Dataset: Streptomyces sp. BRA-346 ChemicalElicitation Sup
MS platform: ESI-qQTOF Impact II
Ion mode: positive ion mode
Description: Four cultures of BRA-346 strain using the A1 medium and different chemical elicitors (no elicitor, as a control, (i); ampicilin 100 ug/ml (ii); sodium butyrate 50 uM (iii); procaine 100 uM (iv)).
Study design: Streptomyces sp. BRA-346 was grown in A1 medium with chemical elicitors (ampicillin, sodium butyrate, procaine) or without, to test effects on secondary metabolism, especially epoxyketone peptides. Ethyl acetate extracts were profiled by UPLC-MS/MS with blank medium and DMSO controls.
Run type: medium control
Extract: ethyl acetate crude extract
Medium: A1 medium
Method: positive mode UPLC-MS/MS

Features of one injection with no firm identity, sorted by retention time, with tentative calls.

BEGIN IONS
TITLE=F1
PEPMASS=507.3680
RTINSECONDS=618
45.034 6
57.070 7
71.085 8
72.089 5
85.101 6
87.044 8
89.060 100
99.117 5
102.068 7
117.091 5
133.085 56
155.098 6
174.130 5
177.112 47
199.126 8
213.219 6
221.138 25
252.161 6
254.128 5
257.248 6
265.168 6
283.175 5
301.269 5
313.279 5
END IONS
Low-mass fragments fit 117.091 C6H13O2+, 99.117 C7H15+, 89.060 C4H9O2+, 87.044 C4H7O2+, 85.101 C6H13+, 71.085 C5H11+, 57.070 C4H9+, 45.034 C2H5O+. No confident formula. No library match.

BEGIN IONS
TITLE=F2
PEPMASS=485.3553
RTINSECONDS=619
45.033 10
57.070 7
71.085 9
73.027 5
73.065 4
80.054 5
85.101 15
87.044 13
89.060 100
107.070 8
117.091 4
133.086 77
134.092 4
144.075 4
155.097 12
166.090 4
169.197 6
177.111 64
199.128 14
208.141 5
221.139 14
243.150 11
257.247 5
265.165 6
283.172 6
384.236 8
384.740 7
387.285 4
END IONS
Low-mass fragments fit 133.086 C6H13O3+, 107.070 C4H11O3+, 89.060 C4H9O2+, 87.044 C4H7O2+, 85.101 C6H13+, 71.085 C5H11+, 57.070 C4H9+, 45.033 C2H5O+. No confident formula. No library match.

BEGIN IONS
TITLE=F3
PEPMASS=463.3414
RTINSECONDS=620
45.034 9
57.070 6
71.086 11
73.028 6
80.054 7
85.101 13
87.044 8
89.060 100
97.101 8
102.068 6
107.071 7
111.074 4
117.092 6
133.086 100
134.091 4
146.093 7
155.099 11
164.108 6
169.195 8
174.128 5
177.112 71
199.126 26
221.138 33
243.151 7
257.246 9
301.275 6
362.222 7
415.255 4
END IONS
Low-mass fragments fit 169.195 C12H25+, 133.086 C6H13O3+, 97.101 C7H13+, 89.060 C4H9O2+, 87.044 C4H7O2+, 85.101 C6H13+, 73.028 C3H5O2+, 71.086 C5H11+, 57.070 C4H9+, 45.034 C2H5O+. No confident formula. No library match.

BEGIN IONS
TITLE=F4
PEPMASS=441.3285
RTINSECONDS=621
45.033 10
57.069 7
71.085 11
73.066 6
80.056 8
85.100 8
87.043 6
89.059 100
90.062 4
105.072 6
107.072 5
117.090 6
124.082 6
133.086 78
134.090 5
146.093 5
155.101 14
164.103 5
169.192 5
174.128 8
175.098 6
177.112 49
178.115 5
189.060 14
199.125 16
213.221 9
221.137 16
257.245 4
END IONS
Low-mass fragments fit 174.128 C12H16N+, 89.059 C4H9O2+, 85.100 C6H13+, 71.085 C5H11+, 57.069 C4H9+, 45.033 C2H5O+. No confident formula. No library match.

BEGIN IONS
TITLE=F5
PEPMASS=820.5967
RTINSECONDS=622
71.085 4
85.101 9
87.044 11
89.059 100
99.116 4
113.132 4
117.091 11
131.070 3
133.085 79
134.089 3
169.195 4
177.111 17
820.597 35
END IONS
C40H86NO15+; most likely C40H82O15 as [M+NH4]+. No structure assigned.
Chance of each structure for C40H82O15 [M+NH4]+: CCCCCCCCCCCCOCCOCCOCCOCCOCCOCCOCCOCCOCCOCCOCCOCCOCCOCCO: 0.30; not listed: 0.70
Peaks: 85.101 C6H13+; 87.044 C4H7O2+; 89.059 C4H9O2+; 113.132 C8H17+; 117.091 C6H13O2+; 133.085 C6H13O3+; 169.195 C12H25+; 177.111 C8H17O4+; 820.597 precursor

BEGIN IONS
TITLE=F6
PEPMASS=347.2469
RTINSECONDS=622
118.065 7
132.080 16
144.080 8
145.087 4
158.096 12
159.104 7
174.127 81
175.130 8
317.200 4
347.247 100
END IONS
The ion at 174.127 would be the monomer if this is a proton-bound dimer. Tentative formulas, best first: C24H31N2+ (87% of fragment height). Under C24H31N2+: assigned ions: 317.200 C22H25N2+, 174.127 C12H16N+, 158.096 C11H12N+, 144.080 C10H10N+, 132.080 C9H10N+, 118.065 C8H8N+. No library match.

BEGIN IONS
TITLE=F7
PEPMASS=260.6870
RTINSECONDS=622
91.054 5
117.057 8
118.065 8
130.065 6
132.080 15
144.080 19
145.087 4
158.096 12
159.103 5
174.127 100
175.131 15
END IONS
No confident formula. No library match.

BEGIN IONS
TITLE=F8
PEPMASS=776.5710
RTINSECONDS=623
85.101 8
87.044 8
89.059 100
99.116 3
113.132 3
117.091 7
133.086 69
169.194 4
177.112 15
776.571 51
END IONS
Tentative composition C38H82NO14+. Likely class: Organooxygen compounds.
Chance of each structure for C38H78O14 [M+NH4]+: CCCCCCCCCCCCOCCOCCOCCOCCOCCOCCOCCOCCOCCOCCOCCOCCOCCO: 0.42; not listed: 0.58
Peaks: 85.101 C6H13+; 87.044 C4H7O2+; 89.059 C4H9O2+; 117.091 C6H13O2+; 133.086 C6H13O3+; 177.112 C8H17O4+; 776.571 precursor

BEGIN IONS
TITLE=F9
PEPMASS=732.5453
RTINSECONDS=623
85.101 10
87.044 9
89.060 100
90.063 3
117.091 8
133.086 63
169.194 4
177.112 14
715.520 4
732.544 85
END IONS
Tentatively CCCCCCCCCCCCOCCOCCOCCOCCOCCOCCOCCOCCOCCOCCOCCOCCO or a related isomer (C36H74O13, [M+NH4]+). Likely class: Organooxygen compounds.
Chance of each structure for C36H74O13 [M+NH4]+: CCCCCCCCCCCCOCCOCCOCCOCCOCCOCCOCCOCCOCCOCCOCCOCCO: 0.54; not listed: 0.46
Peaks: 85.101 C6H13+; 87.044 C4H7O2+; 89.060 C4H9O2+; 117.091 C6H13O2+; 133.086 C6H13O3+; 177.112 C8H17O4+; 715.520 C36H75O13+ (NH3 lost); 732.544 precursor

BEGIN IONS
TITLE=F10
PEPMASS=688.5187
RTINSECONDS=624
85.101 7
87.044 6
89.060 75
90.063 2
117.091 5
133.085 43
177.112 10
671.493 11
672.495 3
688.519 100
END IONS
C34H74NO12+; most likely C34H70O12 as [M+NH4]+. No structure assigned.
Chance of each structure for C34H70O12 [M+NH4]+: CCCCCCCCCCCCOCCOCCOCCOCCOCCOCCOCCOCCOCCOCCOCCO: 0.36; CCCCCCCCCCC(C)OCCOCCOCCOCCOCCOCCOCCOCCOCCOCCOCCO (in silico): 0.04; not listed: 0.60
Peaks: 85.101 C6H13+; 87.044 C4H7O2+; 89.060 C4H9O2+; 117.091 C6H13O2+; 133.085 C6H13O3+; 177.112 C8H17O4+; 671.493 C34H71O12+ (NH3 lost); 688.519 precursor

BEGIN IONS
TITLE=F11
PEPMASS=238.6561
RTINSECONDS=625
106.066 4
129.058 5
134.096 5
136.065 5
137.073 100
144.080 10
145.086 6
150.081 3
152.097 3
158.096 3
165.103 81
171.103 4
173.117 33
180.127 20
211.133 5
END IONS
No confident formula. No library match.

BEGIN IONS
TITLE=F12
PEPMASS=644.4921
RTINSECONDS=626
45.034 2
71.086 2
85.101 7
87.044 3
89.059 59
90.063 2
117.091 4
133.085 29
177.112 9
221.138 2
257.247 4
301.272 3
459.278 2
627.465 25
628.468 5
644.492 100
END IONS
Tentatively CCCCCCCCCCCCOCCOCCOCCOCCOCCOCCOCCOCCOCCOCCO or a related isomer (C32H66O11, [M+NH4]+). Likely class: Organooxygen compounds.
Chance of each structure for C32H66O11 [M+NH4]+: CCCCCCCCCCCCOCCOCCOCCOCCOCCOCCOCCOCCOCCOCCO: 0.50; not listed: 0.50
Peaks: 85.101 C6H13+; 87.044 C4H7O2+; 89.059 C4H9O2+; 117.091 C6H13O2+; 133.085 C6H13O3+; 177.112 C8H17O4+; 257.247 C16H33O2+; 301.272 C18H37O3+; 627.465 C32H67O11+ (NH3 lost); 644.492 precursor

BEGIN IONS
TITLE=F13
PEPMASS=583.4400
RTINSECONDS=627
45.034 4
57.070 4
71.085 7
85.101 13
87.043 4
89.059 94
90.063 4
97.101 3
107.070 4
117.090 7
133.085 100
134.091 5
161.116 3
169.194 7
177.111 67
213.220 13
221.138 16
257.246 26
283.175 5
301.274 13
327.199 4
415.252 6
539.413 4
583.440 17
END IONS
Tentatively Polidocanol, CCCCCCCCCCCCOCCOCCOCCOCCOCCOCCOCCOCCOCCO or a related isomer (C30H62O10, [M+H]+). Likely class: Organooxygen compounds.
Chance of each structure for C30H62O10 [M+H]+: Polidocanol, CCCCCCCCCCCCOCCOCCOCCOCCOCCOCCOCCOCCOCCO: 0.58; not listed: 0.42
Peaks: 45.034 C2H5O+; 57.070 C4H9+; 71.085 C5H11+; 85.101 C6H13+; 87.043 C4H7O2+; 89.059 C4H9O2+; 117.090 C6H13O2+; 133.085 C6H13O3+; 169.194 C12H25+; 177.111 C8H17O4+; 221.138 C10H21O5+; 257.246 C16H33O2+; 283.175 C12H27O7+; 301.274 C18H37O3+; 327.199 C14H31O8+; 415.252 C18H39O10+; 539.413 C28H59O9+ (C2H4O lost); 583.440 precursor

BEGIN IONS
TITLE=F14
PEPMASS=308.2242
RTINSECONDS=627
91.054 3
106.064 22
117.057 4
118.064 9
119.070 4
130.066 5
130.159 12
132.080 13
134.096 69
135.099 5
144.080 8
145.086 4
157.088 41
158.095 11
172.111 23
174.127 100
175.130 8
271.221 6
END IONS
Low-mass fragments fit 130.159 C8H20N+, 106.064 C7H8N+. No confident formula. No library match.

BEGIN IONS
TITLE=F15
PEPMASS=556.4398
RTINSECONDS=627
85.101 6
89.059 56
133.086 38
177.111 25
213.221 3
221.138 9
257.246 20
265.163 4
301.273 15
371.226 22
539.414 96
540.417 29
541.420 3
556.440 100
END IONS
Tentatively Octaethylene glycol monododecyl ether, CCCCCCCCCCCCOCCOCCOCCOCCOCCOCCOCCOCCO or a related isomer (C28H58O9, [M+NH4]+).
Chance of each structure for C28H58O9 [M+NH4]+: Octaethylene glycol monododecyl ether, CCCCCCCCCCCCOCCOCCOCCOCCOCCOCCOCCOCCO: 0.64; not listed: 0.36
Peaks: 85.101 C6H13+; 89.059 C4H9O2+; 133.086 C6H13O3+; 177.111 C8H17O4+; 221.138 C10H21O5+; 257.246 C16H33O2+; 265.163 C12H25O6+; 301.273 C18H37O3+; 371.226 C16H35O9+; 539.414 C28H59O9+ (NH3 lost); 556.440 precursor
